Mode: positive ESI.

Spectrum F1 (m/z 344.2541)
55.9351/0.027; 57.0705/0.081 [C4H9+]; 69.0342/0.020; 74.0970/1.000 [C4H12N+]; 75.1003/0.048; 83.0496/0.018; 87.0444/0.017; 89.0602/0.120; 93.0701/0.017; 95.0496/0.017; 107.0858/0.019; 109.0653/0.016; 133.0861/0.062; 135.0810/0.026; 137.0596/0.106 [C8H9O2+]; 139.0390/0.030; 147.0803/0.021; 151.0391/0.035; 152.1069/0.051 [C9H14NO+]; 153.0913/0.016; 154.1222/0.027; 163.0753/0.017; 170.1174/0.229 [C9H16NO2+]; 171.1198/0.027; 175.9768/0.030; 188.9248/0.020; 189.0905/0.030; 193.9868/0.072; 194.1180/0.022; 201.0913/0.020; 212.1280/0.144 [C11H18NO3+]; 213.1312/0.022; 217.9869/0.033; 235.9986/0.016; 262.0146/0.018; 299.1277/0.023
Interpretation: Tentative composition C17H34N3O4+. RT 1.6 min.

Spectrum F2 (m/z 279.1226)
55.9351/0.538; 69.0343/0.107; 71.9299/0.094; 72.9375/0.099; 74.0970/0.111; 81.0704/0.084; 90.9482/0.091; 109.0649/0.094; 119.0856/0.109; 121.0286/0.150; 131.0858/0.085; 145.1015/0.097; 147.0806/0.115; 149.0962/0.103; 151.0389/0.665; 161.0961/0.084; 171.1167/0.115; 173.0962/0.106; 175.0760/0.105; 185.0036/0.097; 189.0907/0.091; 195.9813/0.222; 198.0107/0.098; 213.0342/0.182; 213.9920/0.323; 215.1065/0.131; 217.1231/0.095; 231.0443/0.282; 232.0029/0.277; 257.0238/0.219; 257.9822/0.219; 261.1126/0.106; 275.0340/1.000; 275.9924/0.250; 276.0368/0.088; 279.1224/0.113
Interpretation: Tentative composition C15H19O5+. Some main peaks are unassigned, so the spectrum may be mixed. RT 1.6 min.

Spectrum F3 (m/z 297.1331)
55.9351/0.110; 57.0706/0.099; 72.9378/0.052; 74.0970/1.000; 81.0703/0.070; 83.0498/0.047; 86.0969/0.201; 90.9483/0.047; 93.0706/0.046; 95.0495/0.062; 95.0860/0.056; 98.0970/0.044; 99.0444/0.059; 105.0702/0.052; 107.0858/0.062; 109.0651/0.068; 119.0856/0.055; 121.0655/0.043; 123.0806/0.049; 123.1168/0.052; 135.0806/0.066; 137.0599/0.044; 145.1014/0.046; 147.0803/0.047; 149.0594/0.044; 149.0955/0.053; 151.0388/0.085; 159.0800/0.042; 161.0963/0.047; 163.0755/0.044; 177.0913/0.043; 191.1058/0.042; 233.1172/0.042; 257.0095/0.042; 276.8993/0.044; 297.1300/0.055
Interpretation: By mass alone: 123.1168 C9H15+, 119.0856 C9H11+, 109.0651 C7H9O+, 107.0858 C8H11+, 105.0702 C8H9+, 99.0444 C5H7O2+, 95.0860 C7H11+, 95.0495 C6H7O+, 86.0969 C5H12N+, 81.0703 C6H9+, 74.0970 C4H12N+. Often a marker: 86.0969 (leucine or isoleucine immonium); isomers are possible. RT 1.6 min.

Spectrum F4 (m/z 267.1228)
55.9351/0.182; 69.0340/0.074 [C4H5O+]; 71.0498/0.061 [C4H7O+]; 74.0970/0.189; 81.0703/0.107 [C6H9+]; 83.0497/0.076 [C5H7O+]; 93.0703/0.088 [C7H9+]; 95.0496/0.088 [C6H7O+]; 95.0859/0.081 [C7H11+]; 98.0967/0.069; 99.0445/0.098 [C5H7O2+]; 105.0703/0.092 [C8H9+]; 107.0857/0.142 [C8H11+]; 109.0650/0.104 [C7H9O+]; 119.0854/0.107 [C9H11+]; 121.0651/0.093 [C8H9O+]; 121.1015/0.069; 123.0806/0.098; 131.0856/0.063; 133.1012/0.127; 135.0805/0.085; 137.0597/0.062 [C8H9O2+]; 147.0805/0.074; 149.0961/0.082; 151.0389/1.000 [C8H7O3+]; 151.0752/0.066 [C9H11O2+]; 152.0424/0.100; 161.0961/0.102 [C11H13O+]; 163.0755/0.079 [C10H11O2+]; 175.1115/0.083 [C12H15O+]; 177.0909/0.070 [C11H13O2+]; 189.0909/0.060 [C12H13O2+]; 208.9530/0.127; 226.9638/0.078; 247.0389/0.120; 267.1208/0.061 [C14H19O5+ (precursor)]
Interpretation: Ion C14H19O5+, likely [M+H]+ of C14H18O5; structure open. RT 1.6 min.

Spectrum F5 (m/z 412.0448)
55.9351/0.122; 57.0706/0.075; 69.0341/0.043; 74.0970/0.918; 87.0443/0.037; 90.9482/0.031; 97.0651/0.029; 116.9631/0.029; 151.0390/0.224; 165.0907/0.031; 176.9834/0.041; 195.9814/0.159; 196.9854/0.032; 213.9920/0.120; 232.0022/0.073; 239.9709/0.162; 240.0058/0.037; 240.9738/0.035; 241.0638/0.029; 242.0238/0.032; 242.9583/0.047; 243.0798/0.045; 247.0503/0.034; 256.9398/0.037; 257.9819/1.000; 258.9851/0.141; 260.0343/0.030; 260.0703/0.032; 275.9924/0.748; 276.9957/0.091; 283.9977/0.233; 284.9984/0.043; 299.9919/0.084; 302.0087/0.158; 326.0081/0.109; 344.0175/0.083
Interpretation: By mass alone: 151.0390 C8H7O3+, 74.0970 C4H12N+. RT 1.6 min.

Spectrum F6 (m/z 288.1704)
55.9350/0.074; 57.0706/0.049 [C4H9+]; 69.0341/0.037; 71.0498/0.299 [C4H7O+]; 72.9378/0.038; 74.0970/0.498 [C4H12N+]; 81.0704/0.035; 83.0495/0.035; 85.0651/0.063 [C5H9O+]; 90.9482/0.067; 107.9508/0.043; 109.0649/0.037; 115.9555/0.038; 116.9637/0.071; 118.9425/0.046; 120.0558/0.383 [C6H6N3+]; 134.9741/0.041; 135.9454/0.130; 151.0389/0.163 [C6H5N3O2+•]; 153.9560/0.096; 154.1228/0.038; 157.9661/0.046; 161.9609/0.145; 175.9767/0.076; 176.9852/0.057; 177.9569/0.045; 179.9715/0.158; 190.0975/1.000 [C10H12N3O+]; 191.1011/0.131; 203.9717/0.037; 204.1131/0.201 [C11H14N3O+]; 221.0600/0.036; 221.9817/0.119; 245.0449/0.080; 266.9991/0.053; 288.1703/0.122 [C16H22N3O2+ (precursor)]
Interpretation: Ion C16H22N3O2+, likely [M+H]+ of C16H21N3O2; structure open. RT 1.6 min.

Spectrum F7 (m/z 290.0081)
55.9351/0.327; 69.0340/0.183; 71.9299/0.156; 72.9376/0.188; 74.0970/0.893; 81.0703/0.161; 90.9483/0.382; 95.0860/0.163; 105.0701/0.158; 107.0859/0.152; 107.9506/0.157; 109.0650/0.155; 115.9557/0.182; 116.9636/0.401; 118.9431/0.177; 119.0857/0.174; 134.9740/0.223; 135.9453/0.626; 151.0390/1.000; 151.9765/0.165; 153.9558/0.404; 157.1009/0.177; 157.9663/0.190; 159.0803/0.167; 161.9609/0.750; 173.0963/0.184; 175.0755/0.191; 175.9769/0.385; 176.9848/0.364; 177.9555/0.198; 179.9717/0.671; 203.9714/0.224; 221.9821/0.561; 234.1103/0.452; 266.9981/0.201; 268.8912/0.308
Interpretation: Mass differences fit C5H8O4 to 157.9663. By mass alone: 151.0390 C8H7O3+, 109.0650 C7H9O+, 81.0703 C6H9+, 74.0970 C4H12N+, 69.0340 C4H5O+. RT 1.6 min.

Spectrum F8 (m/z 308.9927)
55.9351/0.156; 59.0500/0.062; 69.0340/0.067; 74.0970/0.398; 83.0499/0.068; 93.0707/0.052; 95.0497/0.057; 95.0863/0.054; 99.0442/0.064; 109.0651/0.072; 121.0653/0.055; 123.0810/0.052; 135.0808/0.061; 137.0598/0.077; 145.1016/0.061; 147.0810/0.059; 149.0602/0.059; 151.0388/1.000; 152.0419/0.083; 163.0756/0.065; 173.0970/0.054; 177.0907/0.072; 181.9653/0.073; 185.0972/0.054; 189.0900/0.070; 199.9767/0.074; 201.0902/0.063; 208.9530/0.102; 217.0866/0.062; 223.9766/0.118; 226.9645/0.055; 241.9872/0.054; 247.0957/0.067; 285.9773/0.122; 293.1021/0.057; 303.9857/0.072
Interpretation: By mass alone: 151.0388 C8H7O3+, 99.0442 C5H7O2+, 95.0497 C6H7O+, 74.0970 C4H12N+, 69.0340 C4H5O+. RT 1.6 min.

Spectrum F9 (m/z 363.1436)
55.9350/0.156; 57.0704/0.094 [C4H9+]; 69.0340/0.104 [C4H5O+]; 69.0703/0.094 [C5H9+]; 74.0970/1.000; 81.0704/0.106 [C6H9+]; 83.0494/0.096 [C5H7O+]; 90.9483/0.085; 95.0493/0.113 [C6H7O+]; 99.0445/0.088 [C5H7O2+]; 120.0574/0.415 [C8H8O+•]; 123.0804/0.083; 123.1166/0.123 [C9H15+]; 125.0591/0.083 [C7H9O2+]; 137.0594/0.328 [C8H9O2+]; 139.0389/0.254 [C7H7O3+]; 147.0805/0.102; 151.0388/0.395 [C8H7O3+]; 161.0597/0.082 [C10H9O2+]; 163.0742/0.090; 165.0544/0.080 [C9H9O3+]; 175.0747/0.088; 189.0907/0.257 [C12H13O2+]; 191.0692/0.082; 193.0028/0.106; 201.0910/0.130 [C13H13O2+]; 203.0699/0.080 [C12H11O3+]; 215.1061/0.115; 235.0141/0.092; 236.0205/0.118; 241.1218/0.096; 299.1262/0.142; 317.1387/0.207 [C18H21O5+]; 341.1168/0.097; 345.1322/0.160; 363.1404/0.096 [C19H23O7+ (precursor)]
Interpretation: Composition C19H23O7+; not identified further. RT 1.6 min.

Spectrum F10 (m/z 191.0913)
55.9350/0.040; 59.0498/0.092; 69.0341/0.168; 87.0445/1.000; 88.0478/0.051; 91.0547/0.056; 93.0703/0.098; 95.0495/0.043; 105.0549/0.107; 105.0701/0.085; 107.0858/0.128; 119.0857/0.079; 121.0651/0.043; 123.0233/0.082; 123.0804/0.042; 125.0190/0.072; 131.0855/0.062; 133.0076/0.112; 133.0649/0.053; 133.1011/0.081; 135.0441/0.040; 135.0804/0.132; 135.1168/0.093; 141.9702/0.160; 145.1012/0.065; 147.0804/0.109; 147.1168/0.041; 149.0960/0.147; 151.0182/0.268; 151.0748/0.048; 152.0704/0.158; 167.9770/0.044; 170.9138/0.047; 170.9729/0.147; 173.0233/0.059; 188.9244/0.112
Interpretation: Ion C8H15O5+, likely [M+H]+ of C8H14O5; structure open. RT 1.6 min.

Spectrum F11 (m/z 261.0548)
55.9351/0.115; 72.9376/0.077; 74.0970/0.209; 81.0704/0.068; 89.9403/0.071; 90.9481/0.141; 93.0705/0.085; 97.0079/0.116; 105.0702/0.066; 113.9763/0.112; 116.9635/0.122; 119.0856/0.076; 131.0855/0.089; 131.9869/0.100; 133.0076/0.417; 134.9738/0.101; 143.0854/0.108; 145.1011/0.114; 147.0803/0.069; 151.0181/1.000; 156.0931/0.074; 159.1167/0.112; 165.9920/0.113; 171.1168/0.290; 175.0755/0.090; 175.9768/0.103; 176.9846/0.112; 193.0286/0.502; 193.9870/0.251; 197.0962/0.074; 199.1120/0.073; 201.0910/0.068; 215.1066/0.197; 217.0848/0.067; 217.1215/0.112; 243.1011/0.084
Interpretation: By mass alone: 105.0702 C8H9+, 93.0705 C7H9+, 81.0704 C6H9+. RT 1.6 min.

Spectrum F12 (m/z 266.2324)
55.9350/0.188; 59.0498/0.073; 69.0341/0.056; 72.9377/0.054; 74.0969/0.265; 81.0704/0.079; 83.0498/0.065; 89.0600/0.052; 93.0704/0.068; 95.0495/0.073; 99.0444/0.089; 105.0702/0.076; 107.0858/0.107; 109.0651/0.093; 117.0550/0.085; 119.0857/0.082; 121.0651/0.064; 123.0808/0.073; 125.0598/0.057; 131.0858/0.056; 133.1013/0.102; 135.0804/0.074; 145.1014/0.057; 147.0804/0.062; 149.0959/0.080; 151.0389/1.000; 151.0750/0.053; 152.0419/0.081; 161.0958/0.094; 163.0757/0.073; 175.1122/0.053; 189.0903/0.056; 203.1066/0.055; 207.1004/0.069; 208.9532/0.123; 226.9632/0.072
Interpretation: By mass alone: 74.0969 C4H12N+. RT 1.6 min.

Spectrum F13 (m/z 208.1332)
69.0342/0.162 [C4H5O+]; 71.0498/0.233 [C4H7O+]; 81.0705/0.167 [C6H9+]; 87.0446/0.200 [C4H7O2+]; 93.0703/0.350 [C7H9+]; 95.0496/0.334 [C6H7O+]; 95.0860/0.153 [C7H11+]; 99.0445/1.000 [C5H7O2+]; 105.0703/0.223 [C8H9+]; 107.0858/0.415 [C8H11+]; 108.0811/0.169 [C7H10N+]; 109.0652/0.403 [C7H9O+]; 119.0858/0.285 [C9H11+]; 121.1014/0.202; 123.0806/0.279; 131.0492/0.222 [C9H7O+]; 131.0856/0.231; 133.1013/0.224; 135.0805/0.402; 147.0806/0.220; 148.1121/0.383 [C10H14N+]; 149.0962/0.637; 150.1277/0.146 [C10H16N+]; 151.0754/0.344 [C9H11O2+]; 151.1120/0.190 [C10H15O+]; 163.0753/0.268 [C10H11O2+]; 165.0910/0.260 [C10H13O2+]; 166.1227/0.934 [C10H16NO+]; 169.1225/0.173 [C10H17O2+]; 176.9738/0.328; 184.9691/0.172; 187.9167/0.452; 191.0670/0.161; 204.9688/0.536; 205.9274/0.416; 208.1333/0.163 [C12H18NO2+ (precursor)]
Interpretation: Tentative composition C12H18NO2+. RT 1.6 min.

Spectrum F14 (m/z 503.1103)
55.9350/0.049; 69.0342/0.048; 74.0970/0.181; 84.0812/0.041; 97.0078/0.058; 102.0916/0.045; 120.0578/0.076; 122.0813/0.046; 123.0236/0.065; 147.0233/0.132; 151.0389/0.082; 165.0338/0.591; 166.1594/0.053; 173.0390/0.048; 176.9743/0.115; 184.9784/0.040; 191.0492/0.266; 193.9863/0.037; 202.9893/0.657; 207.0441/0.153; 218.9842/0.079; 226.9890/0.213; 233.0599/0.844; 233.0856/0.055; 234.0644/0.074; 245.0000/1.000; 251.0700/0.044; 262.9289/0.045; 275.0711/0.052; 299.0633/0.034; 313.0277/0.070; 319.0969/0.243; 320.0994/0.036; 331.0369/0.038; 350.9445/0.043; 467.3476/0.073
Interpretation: By mass alone: 166.1594 C11H20N+, 151.0389 C8H7O3+, 74.0970 C4H12N+. RT 1.6 min.

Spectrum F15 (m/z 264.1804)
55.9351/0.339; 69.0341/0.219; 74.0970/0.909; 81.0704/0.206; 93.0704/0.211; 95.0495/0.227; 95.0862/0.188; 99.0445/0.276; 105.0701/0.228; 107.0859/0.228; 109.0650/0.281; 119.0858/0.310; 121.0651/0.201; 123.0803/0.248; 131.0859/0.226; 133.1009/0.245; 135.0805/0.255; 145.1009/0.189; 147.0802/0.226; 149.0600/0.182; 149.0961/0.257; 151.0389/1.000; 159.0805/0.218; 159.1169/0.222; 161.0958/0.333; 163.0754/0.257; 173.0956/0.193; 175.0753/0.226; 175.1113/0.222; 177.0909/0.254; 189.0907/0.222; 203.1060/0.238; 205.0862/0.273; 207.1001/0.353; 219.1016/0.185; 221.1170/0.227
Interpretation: By mass alone: 107.0859 C8H11+, 95.0862 C7H11+, 93.0704 C7H9+, 81.0704 C6H9+, 74.0970 C4H12N+. RT 1.6 min.

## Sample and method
Source given for the study: environmental samples
Mass spectrometer: Q Exactive HF
Preparation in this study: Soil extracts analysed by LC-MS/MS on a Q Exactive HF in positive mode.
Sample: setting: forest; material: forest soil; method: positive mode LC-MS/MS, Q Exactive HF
Title: Tuebingen Forest Soil Meta-Metabolome
Keywords: Soil, Meta-Metabolome
